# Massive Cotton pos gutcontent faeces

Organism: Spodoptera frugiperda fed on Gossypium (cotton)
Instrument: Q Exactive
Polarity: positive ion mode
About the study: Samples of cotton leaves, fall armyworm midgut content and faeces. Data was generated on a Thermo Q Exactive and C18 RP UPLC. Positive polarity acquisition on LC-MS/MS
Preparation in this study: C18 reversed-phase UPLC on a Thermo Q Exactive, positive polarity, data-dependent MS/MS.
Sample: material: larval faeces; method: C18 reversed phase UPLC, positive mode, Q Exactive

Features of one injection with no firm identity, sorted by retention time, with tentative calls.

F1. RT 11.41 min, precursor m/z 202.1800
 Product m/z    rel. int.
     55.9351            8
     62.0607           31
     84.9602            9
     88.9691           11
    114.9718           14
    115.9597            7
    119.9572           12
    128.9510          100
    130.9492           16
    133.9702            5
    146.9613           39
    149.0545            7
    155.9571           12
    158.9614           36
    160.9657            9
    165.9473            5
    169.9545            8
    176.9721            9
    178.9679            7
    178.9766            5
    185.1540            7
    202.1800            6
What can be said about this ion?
Assigned ions: 185.1540 C11H21O2+, 62.0607 C2H8NO+. C11H24NO2+; most likely C11H23NO2 as [M+H]+. No structure assigned. Much of the strong signal is not assigned to this ion.

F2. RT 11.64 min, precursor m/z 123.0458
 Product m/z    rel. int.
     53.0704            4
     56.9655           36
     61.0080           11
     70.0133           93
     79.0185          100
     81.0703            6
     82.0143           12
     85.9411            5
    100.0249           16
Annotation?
By mass alone: 79.0185 C5H3O+. No formula scored well. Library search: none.

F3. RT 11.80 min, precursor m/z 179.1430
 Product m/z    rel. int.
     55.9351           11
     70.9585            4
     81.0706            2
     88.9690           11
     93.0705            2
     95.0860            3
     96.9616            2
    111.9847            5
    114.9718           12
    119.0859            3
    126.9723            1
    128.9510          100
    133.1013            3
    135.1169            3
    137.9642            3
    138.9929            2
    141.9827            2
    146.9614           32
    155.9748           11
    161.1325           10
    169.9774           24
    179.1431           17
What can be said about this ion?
Ion formula probably C12H19O+. Much of the strong signal is not assigned to this ion.

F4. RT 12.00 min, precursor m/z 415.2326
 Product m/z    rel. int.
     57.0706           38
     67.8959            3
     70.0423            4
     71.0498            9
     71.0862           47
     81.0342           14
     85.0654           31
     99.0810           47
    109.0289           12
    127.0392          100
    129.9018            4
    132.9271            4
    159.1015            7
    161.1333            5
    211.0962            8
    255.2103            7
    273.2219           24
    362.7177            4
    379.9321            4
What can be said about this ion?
Peaks explained: 273.2219 C19H29O+, 127.0392 C6H7O3+, 99.0810 C6H11O+, 85.0654 C5H9O+, 71.0862 C5H11+, 57.0706 C4H9+. Ion formula probably C21H35O8+. Estimated probability 0.73.

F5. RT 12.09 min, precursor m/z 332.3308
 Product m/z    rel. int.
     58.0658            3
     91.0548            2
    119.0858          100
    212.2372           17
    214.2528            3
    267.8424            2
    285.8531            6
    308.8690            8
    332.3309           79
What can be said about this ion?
Peaks explained: 212.2372 C14H30N+, 119.0858 C9H11+. Likely dodecyl-[(4-ethylphenyl)methyl]-dimethylazanium, CCCCCCCCCCCC[N+](C)(C)Cc1ccc(CC)cc1 or a close isomer (C23H42N, [M]+). Class: Benzene and substituted derivatives. Estimated probability 0.72.
Ranked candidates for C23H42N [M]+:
  dodecyl-[(4-ethylphenyl)methyl]-dimethylazanium, CCCCCCCCCCCC[N+](C)(C)Cc1ccc(CC)cc1, p=0.72
  none of these, p=0.28

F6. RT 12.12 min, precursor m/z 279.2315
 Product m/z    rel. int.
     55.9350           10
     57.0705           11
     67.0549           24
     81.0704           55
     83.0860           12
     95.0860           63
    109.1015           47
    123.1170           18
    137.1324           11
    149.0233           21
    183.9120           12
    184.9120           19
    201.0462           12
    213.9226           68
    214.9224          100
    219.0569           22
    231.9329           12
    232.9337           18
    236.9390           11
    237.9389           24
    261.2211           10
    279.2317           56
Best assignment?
Composition C18H31O2+; not identified further. A better scan would help confirm this.

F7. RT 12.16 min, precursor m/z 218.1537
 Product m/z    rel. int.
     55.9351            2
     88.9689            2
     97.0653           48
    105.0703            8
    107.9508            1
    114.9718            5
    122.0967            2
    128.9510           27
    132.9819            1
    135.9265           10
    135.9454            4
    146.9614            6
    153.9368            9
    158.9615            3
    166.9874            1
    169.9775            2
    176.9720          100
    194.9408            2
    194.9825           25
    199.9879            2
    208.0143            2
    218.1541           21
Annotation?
By mass alone: 105.0703 C8H9+, 97.0653 C6H9O+. No formula scored well. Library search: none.

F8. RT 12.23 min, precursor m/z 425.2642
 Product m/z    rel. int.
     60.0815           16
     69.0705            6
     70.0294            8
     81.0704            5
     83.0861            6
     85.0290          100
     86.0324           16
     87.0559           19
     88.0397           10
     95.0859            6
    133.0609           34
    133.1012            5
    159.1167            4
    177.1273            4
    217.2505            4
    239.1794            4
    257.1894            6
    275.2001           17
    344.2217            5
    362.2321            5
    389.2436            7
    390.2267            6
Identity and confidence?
Peaks explained: 133.0609 C4H9N2O3+, 87.0559 C3H7N2O+, 85.0290 C4H5O2+, 60.0815 C3H10N+. C22H37N2O6+; most likely C22H36N2O6 as [M+H]+. No structure assigned. Estimated probability 0.78.

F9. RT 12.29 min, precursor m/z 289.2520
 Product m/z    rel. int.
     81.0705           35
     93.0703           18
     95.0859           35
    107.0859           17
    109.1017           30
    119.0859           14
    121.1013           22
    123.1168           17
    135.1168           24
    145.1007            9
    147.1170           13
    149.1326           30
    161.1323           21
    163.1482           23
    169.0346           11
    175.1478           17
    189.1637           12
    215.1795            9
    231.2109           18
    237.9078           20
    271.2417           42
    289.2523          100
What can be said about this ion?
Mass differences fit H2O to 271.2417. Composition C20H33O+; not identified further. Estimated probability 1.00.

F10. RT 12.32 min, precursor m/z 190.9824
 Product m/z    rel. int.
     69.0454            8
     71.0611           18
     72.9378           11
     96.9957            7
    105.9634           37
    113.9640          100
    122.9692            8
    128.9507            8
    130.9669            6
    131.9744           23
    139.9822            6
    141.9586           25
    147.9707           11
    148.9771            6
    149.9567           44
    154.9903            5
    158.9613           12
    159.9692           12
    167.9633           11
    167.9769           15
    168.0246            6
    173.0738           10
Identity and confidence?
Likely inorganic or metal-containing ion. Estimated probability 0.80.

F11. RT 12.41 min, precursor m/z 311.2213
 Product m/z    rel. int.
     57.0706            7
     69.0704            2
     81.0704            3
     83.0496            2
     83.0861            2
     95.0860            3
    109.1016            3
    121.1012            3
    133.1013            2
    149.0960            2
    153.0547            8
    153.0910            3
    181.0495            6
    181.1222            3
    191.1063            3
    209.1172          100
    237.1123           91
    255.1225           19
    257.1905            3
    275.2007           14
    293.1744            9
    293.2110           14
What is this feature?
Mass differences fit H2O to 293.2110, 2 H2O to 275.2007. Ion formula probably C18H31O4+. A better scan would help confirm this. Estimated probability 0.85.

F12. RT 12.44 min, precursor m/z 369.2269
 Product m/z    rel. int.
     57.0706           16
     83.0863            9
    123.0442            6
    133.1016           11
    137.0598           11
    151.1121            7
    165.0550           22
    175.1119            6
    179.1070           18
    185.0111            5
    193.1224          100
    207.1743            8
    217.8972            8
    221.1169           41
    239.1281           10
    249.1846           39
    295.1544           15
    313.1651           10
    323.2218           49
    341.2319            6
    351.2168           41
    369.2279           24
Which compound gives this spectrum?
Mass differences fit H2O to 351.2168, CH2O2 to 323.2218. C20H33O6+; most likely C20H32O6 as [M+H]+. No structure assigned. Estimated probability 0.74.

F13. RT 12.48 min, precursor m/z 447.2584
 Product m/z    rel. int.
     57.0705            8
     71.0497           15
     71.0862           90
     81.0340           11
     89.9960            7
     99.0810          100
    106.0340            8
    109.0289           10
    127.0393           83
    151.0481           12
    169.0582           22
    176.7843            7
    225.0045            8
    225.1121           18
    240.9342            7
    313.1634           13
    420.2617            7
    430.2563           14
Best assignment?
Ion formula probably C22H39O9+. Estimated probability 0.81.

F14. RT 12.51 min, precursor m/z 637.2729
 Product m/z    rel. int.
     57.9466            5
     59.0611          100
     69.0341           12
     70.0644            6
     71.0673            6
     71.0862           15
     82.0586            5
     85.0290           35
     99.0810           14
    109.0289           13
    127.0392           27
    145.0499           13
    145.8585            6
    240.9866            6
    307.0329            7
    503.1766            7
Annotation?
By mass alone: 127.0392 C6H7O3+, 99.0810 C6H11O+, 85.0290 C4H5O2+, 71.0862 C5H11+, 59.0611 C2H7N2+. No formula scored well. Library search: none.

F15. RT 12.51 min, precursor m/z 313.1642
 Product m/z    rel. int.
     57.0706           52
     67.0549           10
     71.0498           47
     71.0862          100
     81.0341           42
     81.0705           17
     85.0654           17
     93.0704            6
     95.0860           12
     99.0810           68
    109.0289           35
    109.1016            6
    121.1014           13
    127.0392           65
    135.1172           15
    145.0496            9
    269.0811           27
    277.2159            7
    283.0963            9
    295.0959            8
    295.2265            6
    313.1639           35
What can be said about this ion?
Fragment formulas: 99.0810 C6H11O+, 71.0862 C5H11+. Ion formula probably C16H25O6+. Estimated probability 0.83.

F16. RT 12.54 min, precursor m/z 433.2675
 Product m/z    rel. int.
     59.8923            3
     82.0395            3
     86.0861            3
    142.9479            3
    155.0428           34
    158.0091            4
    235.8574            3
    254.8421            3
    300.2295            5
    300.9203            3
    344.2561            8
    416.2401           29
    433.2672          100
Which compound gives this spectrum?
Fragment formulas: 344.2561 C20H35NNaO2+, 158.0091 C5H4NO5+, 155.0428 C4H8N2NaO3+. Ion formula probably C22H38N2NaO5+. Estimated probability 0.72.

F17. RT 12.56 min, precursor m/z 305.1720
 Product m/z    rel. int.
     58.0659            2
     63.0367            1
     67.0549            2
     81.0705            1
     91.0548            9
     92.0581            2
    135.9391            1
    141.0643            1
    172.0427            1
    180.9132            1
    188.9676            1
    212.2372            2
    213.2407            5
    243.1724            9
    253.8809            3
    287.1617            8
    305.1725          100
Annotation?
Mass differences fit H2O to 287.1617. Ion formula probably C16H26NaO4+. Estimated probability 0.79.

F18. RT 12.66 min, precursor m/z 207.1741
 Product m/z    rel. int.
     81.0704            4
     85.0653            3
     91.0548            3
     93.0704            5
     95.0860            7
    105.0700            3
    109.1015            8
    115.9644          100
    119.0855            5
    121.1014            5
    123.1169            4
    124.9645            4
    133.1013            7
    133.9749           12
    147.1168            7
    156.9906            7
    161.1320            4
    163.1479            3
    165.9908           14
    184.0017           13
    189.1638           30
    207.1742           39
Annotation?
Mass differences fit H2O to 189.1638. C14H23O+; most likely C14H22O as [M+H]+. No structure assigned. Much of the strong signal is not assigned to this ion.

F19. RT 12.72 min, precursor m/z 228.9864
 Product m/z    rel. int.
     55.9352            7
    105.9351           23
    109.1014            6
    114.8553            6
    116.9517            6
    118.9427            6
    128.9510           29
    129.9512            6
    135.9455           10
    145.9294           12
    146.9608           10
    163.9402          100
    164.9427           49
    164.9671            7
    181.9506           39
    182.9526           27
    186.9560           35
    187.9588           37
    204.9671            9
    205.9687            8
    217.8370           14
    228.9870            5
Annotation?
Likely inorganic or metal-containing ion. Estimated probability 0.80.

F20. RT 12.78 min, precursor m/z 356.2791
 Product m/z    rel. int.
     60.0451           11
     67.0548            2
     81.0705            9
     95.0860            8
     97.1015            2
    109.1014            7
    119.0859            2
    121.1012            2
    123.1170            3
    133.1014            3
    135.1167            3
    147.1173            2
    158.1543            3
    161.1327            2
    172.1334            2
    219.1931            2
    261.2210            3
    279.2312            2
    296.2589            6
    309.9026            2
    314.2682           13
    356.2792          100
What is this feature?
Mass differences fit C2H4O2 to 296.2589. Fragment formulas: 81.0705 C6H9+, 60.0451 C2H6NO+. C20H38NO4+; most likely C20H37NO4 as [M+H]+. No structure assigned. Estimated probability 0.74.

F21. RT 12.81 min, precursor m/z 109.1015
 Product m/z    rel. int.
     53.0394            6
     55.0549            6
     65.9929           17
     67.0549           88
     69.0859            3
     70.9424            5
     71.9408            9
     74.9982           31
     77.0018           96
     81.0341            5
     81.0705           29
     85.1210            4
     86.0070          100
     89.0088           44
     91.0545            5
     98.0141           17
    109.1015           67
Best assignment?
Mass differences fit C2H4 to 81.0705, C3H6 to 67.0549. Composition C8H13+; not identified further. Possibly formed in the source. Much of the strong signal is not assigned to this ion.

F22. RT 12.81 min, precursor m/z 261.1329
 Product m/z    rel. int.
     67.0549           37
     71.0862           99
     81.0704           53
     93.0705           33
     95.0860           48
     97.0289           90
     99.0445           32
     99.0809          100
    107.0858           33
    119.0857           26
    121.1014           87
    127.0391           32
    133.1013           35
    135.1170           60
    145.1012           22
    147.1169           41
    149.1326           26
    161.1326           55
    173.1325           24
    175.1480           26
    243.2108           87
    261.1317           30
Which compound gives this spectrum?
Mass differences fit C6H10O5 to 99.0809, C6H12O6 to 81.0704. Ion formula probably C12H21O6+. Estimated probability 0.73.
